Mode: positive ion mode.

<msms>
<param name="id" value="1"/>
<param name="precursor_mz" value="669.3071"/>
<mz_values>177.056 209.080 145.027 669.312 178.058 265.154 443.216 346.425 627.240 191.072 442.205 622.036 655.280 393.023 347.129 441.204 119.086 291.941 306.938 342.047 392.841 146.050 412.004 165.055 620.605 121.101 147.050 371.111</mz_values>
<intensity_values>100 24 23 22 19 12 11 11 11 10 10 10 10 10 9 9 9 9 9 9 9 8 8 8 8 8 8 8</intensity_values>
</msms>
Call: Fragments with one fitting formula: 121.101 C9H13+, 119.086 C9H11+. tR 198 s.

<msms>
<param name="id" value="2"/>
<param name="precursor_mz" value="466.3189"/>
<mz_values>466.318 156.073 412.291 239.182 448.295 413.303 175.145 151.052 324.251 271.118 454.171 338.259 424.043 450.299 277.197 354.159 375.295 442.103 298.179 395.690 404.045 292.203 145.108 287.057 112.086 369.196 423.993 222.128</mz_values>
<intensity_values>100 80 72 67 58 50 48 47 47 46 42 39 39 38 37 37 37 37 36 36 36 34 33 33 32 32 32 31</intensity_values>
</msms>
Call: Composition C26H44NO6+; not identified further. A better scan would help confirm this. Some main peaks are unassigned, so the spectrum may be mixed. tR 225 s.

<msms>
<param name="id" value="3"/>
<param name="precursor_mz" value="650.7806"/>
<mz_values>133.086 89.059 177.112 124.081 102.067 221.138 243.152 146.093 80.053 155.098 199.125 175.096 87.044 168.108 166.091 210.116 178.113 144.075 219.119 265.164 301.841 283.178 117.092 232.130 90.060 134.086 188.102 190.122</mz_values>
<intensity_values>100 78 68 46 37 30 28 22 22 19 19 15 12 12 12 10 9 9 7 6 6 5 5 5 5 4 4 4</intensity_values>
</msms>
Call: Fragments with one fitting formula: 89.059 C4H9O2+, 87.044 C4H7O2+. Possible markers: 89.059 (polyethylene glycol unit). tR 256 s.

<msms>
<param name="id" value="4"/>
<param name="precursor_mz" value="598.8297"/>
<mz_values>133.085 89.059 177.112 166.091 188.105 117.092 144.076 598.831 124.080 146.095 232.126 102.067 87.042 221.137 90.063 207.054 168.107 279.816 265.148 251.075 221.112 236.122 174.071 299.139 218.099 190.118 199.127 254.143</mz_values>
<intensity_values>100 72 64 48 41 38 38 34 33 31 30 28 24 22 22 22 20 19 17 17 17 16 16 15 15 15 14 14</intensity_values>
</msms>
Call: Fragments with one fitting formula: 117.092 C6H13O2+, 89.059 C4H9O2+. Possible markers: 89.059 (polyethylene glycol unit). tR 258 s.

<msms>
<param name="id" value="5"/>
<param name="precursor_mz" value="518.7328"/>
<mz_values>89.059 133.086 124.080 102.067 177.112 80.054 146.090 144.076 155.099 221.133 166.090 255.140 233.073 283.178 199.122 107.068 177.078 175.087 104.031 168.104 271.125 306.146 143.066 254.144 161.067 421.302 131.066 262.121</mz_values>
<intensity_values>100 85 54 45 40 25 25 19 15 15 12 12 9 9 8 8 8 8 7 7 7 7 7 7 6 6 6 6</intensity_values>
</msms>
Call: Fragments with one fitting formula: 144.076 C5H10N3O2+, 89.059 C4H9O2+. Possible markers: 89.059 (polyethylene glycol unit). tR 260 s.

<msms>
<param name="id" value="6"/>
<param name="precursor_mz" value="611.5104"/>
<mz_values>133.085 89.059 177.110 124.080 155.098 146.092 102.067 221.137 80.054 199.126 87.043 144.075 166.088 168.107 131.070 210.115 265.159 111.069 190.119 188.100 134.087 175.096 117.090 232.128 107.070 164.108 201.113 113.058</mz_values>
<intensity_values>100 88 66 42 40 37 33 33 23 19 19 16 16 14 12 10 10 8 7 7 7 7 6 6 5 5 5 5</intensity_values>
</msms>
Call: Fragments with one fitting formula: 164.108 C10H14NO+, 146.092 C5H12N3O2+, 107.070 C4H11O3+, 89.059 C4H9O2+. Possible markers: 89.059 (polyethylene glycol unit). tR 260 s.

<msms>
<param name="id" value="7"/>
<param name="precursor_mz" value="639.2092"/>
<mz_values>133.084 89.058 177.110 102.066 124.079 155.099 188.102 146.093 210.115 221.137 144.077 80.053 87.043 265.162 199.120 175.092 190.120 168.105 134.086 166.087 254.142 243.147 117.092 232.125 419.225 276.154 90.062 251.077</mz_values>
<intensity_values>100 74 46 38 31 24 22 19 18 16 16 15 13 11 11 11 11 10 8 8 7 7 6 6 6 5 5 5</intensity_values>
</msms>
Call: Fragments with one fitting formula: 117.092 C6H13O2+, 87.043 C4H7O2+. tR 262 s.

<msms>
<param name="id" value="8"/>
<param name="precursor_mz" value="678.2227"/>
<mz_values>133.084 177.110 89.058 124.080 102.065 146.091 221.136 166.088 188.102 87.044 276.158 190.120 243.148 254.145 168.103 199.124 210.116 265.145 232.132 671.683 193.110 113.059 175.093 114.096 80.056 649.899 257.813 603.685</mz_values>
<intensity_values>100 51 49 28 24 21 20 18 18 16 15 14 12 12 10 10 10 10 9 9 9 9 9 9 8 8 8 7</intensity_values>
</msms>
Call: Fragments with one fitting formula: 146.091 C5H12N3O2+, 102.065 C3H8N3O+, 87.044 C4H7O2+. tR 263 s.

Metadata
Species: Homo sapiens
Instrument: impact
Study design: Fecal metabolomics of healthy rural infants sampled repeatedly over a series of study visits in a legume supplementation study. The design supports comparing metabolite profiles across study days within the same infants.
Run details: method: C18 reverse phase, ESI positive, Maxis Impact HD; time: day 12; clinical group: healthy; extract: ethanol-water (9:1); material: feces
Study: Malawi Legume Study
MassIVE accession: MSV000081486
